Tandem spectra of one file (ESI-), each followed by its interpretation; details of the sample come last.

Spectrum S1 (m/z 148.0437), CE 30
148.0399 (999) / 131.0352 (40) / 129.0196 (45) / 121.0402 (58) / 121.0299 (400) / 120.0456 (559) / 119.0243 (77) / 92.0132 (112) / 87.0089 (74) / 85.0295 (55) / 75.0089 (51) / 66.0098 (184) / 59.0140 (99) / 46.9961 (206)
Small ions: 85.0295 C4H5O2-, 59.0140 C2H3O2-. No formula scored well. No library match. The spectrum may be mixed. tR 3.5 min.

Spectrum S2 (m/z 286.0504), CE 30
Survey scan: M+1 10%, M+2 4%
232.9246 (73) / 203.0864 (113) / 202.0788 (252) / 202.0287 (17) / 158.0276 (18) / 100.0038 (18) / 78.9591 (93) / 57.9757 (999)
Candidate ion formulas, none certain: C10H12N3O5S- 0.81. Top candidate: [M-H]- of C10H13N3O5S. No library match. tR 3.5 min.

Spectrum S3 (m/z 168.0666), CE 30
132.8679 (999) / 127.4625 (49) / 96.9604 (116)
Best ion formula, uncertain: C8H10NO3-. This scan alone may not settle the call. Much of the strong signal is not assigned to this ion. tR 3.5 min.

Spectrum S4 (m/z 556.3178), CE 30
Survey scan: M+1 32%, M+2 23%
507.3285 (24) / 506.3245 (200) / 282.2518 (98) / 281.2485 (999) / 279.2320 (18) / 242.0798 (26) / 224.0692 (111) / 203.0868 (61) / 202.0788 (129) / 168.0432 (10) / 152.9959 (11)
Tentatively the lipid LPC 18:1 (C26H52NO7P, [M+Cl]-). Estimated probability 0.55. tR 3.5 min.
Fragment ions: 281.2485 C18H33O2-

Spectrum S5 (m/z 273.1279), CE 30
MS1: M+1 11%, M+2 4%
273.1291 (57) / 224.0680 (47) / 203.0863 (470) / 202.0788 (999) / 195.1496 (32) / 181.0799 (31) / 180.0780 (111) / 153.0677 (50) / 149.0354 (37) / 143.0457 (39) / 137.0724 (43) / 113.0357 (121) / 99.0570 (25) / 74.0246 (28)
Small ions: 113.0357 C4H5N2O2-. Candidate ion formulas, none certain: C20H17O- 0.50. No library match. tR 3.5 min.

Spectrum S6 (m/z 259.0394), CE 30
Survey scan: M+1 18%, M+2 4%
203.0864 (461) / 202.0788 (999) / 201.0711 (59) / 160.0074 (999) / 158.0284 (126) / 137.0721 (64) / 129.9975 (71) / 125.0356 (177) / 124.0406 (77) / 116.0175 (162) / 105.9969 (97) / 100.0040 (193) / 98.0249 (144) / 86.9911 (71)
Small ions: 137.0721 C7H9N2O-, 125.0356 C5H5N2O2-, 124.0406 C6H6NO2-, 100.0040 C3H2NO3-, 98.0249 C4H4NO2-. No formula scored well. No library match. tR 3.5 min.

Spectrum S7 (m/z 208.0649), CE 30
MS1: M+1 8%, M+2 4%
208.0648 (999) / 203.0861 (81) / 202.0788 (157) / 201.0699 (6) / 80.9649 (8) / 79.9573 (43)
The ion is C7H14NO4S-. tR 3.5 min.

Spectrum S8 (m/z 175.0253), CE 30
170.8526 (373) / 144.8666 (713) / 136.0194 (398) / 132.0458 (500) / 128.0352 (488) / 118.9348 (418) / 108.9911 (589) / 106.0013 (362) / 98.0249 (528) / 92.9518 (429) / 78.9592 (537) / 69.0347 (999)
Best ion formula, uncertain: C6H7O6-. This scan alone may not settle the call. Much of the strong signal is not assigned to this ion. The spectrum may be mixed. tR 3.5 min.

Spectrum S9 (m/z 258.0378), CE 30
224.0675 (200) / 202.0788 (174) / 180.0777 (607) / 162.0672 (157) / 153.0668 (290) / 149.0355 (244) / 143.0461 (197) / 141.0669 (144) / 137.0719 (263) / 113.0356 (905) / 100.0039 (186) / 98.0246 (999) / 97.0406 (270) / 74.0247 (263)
Small ions: 143.0461 C5H7N2O3-, 141.0669 C6H9N2O2-, 113.0356 C4H5N2O2-, 100.0039 C3H2NO3-, 98.0246 C4H4NO2-, 97.0406 C4H5N2O-, 74.0247 C2H4NO2-. Often a marker: 74.0247 (glycinate); isomers are possible. No formula scored well. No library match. The spectrum may be mixed. tR 3.6 min.

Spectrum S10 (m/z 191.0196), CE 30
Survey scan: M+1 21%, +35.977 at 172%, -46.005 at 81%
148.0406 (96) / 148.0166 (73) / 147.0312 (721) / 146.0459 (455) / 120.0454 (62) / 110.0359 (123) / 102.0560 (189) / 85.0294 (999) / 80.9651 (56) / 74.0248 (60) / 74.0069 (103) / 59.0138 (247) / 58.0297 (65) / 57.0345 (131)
Small ions: 110.0359 C4H4N3O-, 85.0294 C4H5O2-, 59.0138 C2H3O2-, 57.0345 C3H5O-. No formula scored well. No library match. tR 3.6 min.

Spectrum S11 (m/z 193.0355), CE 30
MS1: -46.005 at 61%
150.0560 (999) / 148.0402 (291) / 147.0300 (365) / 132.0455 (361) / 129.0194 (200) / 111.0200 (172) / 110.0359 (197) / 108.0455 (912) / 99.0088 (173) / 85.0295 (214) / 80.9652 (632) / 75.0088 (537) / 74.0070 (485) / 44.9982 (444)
Best ion formula, uncertain: C6H9O7-. Much of the strong signal is not assigned to this ion. tR 3.6 min.

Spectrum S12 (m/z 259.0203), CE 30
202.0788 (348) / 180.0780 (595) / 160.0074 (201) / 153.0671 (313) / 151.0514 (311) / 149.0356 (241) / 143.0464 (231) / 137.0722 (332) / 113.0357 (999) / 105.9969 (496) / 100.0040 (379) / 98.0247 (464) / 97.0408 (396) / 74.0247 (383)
Small ions: 113.0357 C4H5N2O2-, 100.0040 C3H2NO3-, 98.0247 C4H4NO2-, 97.0408 C4H5N2O-, 74.0247 C2H4NO2-. Often a marker: 74.0247 (glycinate); isomers are possible. No formula scored well. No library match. The spectrum may be mixed. tR 3.6 min.

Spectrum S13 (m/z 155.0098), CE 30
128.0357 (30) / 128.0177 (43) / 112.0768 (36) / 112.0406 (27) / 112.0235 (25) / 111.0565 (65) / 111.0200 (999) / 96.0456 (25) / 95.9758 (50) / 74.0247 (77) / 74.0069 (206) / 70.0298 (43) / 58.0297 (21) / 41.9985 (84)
Precursor loses CO2 to 111.0200. Small ions: 111.0200 C4H3N2O2-. No formula scored well. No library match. The spectrum may be mixed. tR 3.6 min.

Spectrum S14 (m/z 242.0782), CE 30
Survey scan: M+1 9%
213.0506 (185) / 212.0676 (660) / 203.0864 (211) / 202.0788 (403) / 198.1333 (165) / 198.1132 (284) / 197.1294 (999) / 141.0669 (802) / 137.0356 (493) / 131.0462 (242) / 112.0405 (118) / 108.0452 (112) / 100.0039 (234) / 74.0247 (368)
The ion is C9H12N3O5-. Another ion of the same compound would help confirm this. Estimated probability 0.97. tR 3.6 min.
Fragment ions: 212.0676 C8H10N3O4- (CH2O lost); 141.0669 C6H9N2O2-; 137.0356 C6H5N2O2-; 131.0462 C4H7N2O3-; 112.0405 C5H6NO2-; 108.0452 C6H6NO-; 100.0039 C3H2NO3-; 74.0247 C2H4NO2-

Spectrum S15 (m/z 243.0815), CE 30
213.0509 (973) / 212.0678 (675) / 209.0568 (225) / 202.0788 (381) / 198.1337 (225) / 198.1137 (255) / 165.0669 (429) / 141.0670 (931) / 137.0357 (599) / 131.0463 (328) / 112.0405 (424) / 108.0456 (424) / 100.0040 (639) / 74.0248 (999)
Small ions: 141.0670 C6H9N2O2-, 112.0405 C5H6NO2-, 108.0456 C6H6NO-, 100.0040 C3H2NO3-, 74.0248 C2H4NO2-. Often a marker: 74.0248 (glycinate); isomers are possible. No formula scored well. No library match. The spectrum may be mixed. tR 3.6 min.

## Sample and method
Mass spectrometer: Thermo Orbitrap Exploris 120
Study design: Untargeted metabolomics of wild-type and CRISPR TIGAR-knockout HT-29 Cl.16E goblet-like colon cells grown in bicarbonate-free DMEM with dialyzed serum. The design compares knockout with wild type, three biological replicates each, to see effects on the pentose phosphate pathway.
Run type: pooled QC
Sample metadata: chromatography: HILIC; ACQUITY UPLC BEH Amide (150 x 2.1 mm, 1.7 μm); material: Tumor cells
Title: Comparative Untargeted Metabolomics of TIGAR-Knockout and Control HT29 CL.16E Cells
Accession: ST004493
